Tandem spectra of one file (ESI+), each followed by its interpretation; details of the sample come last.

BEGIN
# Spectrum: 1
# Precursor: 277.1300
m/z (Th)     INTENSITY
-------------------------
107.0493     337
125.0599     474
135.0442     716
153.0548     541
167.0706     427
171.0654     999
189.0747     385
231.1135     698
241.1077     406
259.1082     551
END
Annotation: Fragments with one fitting formula: 171.0654 C8H11O4+, 125.0599 C7H9O2+, 107.0493 C7H7O+. Observed at 202 s.

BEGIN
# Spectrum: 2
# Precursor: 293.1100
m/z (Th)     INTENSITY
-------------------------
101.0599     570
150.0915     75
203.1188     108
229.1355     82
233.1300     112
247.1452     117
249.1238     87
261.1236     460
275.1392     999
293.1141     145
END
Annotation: Fragments with one fitting formula: 150.0915 C9H12NO+, 101.0599 C5H9O2+. Observed at 205 s.

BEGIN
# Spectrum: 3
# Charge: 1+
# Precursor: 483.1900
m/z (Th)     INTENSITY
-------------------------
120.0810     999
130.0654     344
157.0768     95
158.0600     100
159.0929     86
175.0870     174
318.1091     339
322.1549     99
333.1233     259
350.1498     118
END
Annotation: Fragments with one fitting formula: 157.0768 C10H9N2+, 130.0654 C9H8N+, 120.0810 C8H10N+. Possible markers: 130.0654 (indole methylene), 120.0810 (phenylalanine immonium). Observed at 218 s.

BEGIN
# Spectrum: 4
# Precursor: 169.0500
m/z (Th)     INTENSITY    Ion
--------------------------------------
95.0493      103          C6H7O+ loss of C2H2O3
109.0286     45           C6H5O2+ loss of C2H4O2
109.0650     78
111.0442     52           C6H7O2+ loss of C2H2O2
123.0443     64           C7H7O2+ loss of CH2O2
123.0807     36
126.0313     108          C6H6O3+•
141.0549     999          C7H9O3+ loss of CO
151.0757     30
169.0499     490          C8H9O4+ precursor
END
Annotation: Likely 2,6-Dimethoxyquinone, COC1=CC(=O)C=C(OC)C1=O (C8H8O4, [M+H]+). Class: Organooxygen compounds. Observed at 226 s.
Candidates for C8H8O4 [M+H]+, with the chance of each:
2,6-Dimethoxyquinone, COC1=CC(=O)C=C(OC)C1=O (71%)
2,5-Dimethoxy-1,4-benzoquinone, COC1=CC(=O)C(OC)=CC1=O (8%)
3,5-dimethoxycyclohexa-3,5-diene-1,2-dione, COC1=CC(=O)C(=O)C(OC)=C1 (3%)
4,5-dimethoxycyclohexa-3,5-diene-1,2-dione, COC1=CC(=O)C(=O)C=C1OC (3%)
not listed (15%)

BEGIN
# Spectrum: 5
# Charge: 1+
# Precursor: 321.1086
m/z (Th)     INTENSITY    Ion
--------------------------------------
229.0982     150          C13H13N2O2+ loss of C2H4O4
247.1091     184          C13H15N2O3+ loss of C2H2O3
257.0929     184          C14H13N2O3+ loss of CH2O2 + H2O
261.0880     245          C13H13N2O4+ loss of C2H4O2
275.1032     177          C14H15N2O4+ loss of CH2O2
289.1190     178
303.0146     151
303.0970     112          C15H15N2O5+ loss of H2O
303.1335     162
321.1090     999          C15H17N2O6+ precursor
END
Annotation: Tentative composition C15H17N2O6+. Observed at 249 s.

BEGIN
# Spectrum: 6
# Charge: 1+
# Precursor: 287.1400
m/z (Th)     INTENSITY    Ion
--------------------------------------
75.0444      283          C3H7O2+
81.0702      145          C6H9+
113.0599     163          C6H9O2+
115.0755     999          C6H11O2+
125.0598     387          C7H9O2+
153.0549     467          C8H9O3+
169.0863     417          C9H13O3+
269.1375     232
270.1127     367          C16H16NO3+ loss of NH3
287.1404     823          C16H19N2O3+ precursor
END
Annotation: Likely formula C16H18N2O3 ([M+H]+, ion C16H19N2O3+). This scan alone may not settle the call. Observed at 258 s.

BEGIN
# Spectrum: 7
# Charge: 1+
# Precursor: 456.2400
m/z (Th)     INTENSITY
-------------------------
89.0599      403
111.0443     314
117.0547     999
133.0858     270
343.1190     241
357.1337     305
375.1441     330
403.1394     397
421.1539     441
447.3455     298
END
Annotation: Fragments with one fitting formula: 133.0858 C6H13O3+, 117.0547 C5H9O3+, 111.0443 C6H7O2+, 89.0599 C4H9O2+. Possible markers: 133.0858 (polyethylene glycol unit), 89.0599 (polyethylene glycol unit). Observed at 258 s.

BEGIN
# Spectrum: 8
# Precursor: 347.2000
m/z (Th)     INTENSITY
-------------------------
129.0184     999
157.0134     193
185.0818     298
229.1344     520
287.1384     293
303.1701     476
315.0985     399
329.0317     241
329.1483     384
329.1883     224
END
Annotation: Precursor loses H2O to 329.1883. Fragments with one fitting formula: 129.0184 C5H5O4+. Observed at 264 s.

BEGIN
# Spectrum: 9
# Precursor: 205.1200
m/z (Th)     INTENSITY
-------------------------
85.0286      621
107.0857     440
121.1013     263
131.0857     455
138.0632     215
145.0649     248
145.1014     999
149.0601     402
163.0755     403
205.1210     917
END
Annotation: Fragments with one fitting formula: 121.1013 C9H13+, 107.0857 C8H11+, 85.0286 C4H5O2+. Observed at 279 s.

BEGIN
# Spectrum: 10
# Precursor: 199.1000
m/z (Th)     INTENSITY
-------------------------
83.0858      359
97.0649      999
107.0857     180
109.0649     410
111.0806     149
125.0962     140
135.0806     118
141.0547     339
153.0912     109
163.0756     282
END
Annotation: Fragments with one fitting formula: 107.0857 C8H11+, 83.0858 C6H11+. Observed at 282 s.

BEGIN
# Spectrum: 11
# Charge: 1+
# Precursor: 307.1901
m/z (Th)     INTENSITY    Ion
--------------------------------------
129.0184     999          C5H5O4+
169.1014     92
185.0811     322          C9H13O4+
197.1327     94           C15H17+
211.1485     176          C16H19+ loss of C2H8O4
218.1181     98
229.1586     135          C16H21O+ loss of C2H6O3
239.1435     153          C17H19O+ loss of CH8O3
257.1538     157          C17H21O2+ loss of CH6O2
278.1388     131
END
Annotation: Tentative composition C18H27O4+. Another ion of the same compound would help confirm this. Observed at 287 s.

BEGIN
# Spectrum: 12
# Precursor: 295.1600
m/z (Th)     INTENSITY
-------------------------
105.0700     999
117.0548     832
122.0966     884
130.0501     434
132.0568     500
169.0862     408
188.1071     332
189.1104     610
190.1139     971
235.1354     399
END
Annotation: Fragments with one fitting formula: 130.0501 C5H8NO3+, 122.0966 C8H12N+. Observed at 288 s.

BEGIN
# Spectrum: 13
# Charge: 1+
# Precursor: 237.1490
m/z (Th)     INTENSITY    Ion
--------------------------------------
107.0857     178          C8H11+
135.0806     252          C9H11O+
160.0688     161
173.1328     165          C13H17+ loss of CH2O2 + H2O
177.1275     177          C12H17O+ loss of C2H4O2
191.1433     409          C13H19O+ loss of CH2O2
195.0655     266
205.0985     283
219.1382     366          C14H19O2+ loss of H2O
237.1485     999          C14H21O3+ precursor
END
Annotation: Likely formula C14H20O3 ([M+H]+, ion C14H21O3+). Observed at 297 s.

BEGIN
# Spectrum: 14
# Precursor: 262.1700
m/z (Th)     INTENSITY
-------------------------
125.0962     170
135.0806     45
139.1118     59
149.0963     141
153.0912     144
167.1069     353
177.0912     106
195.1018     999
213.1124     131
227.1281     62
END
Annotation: Fragments with one fitting formula: 139.1118 C9H15O+, 125.0962 C8H13O+. Observed at 307 s.

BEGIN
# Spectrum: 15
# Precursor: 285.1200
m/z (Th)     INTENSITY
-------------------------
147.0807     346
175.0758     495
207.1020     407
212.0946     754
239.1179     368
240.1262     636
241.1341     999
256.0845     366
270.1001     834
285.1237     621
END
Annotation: Unassigned. Observed at 309 s.

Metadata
Source given for the study: environmental samples
Instrument: Q Exactive
Study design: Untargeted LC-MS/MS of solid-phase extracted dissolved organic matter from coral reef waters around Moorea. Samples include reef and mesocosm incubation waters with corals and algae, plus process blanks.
Extract: solid-phase extraction (PPL)
Setting: coral reef, Moorea
Material: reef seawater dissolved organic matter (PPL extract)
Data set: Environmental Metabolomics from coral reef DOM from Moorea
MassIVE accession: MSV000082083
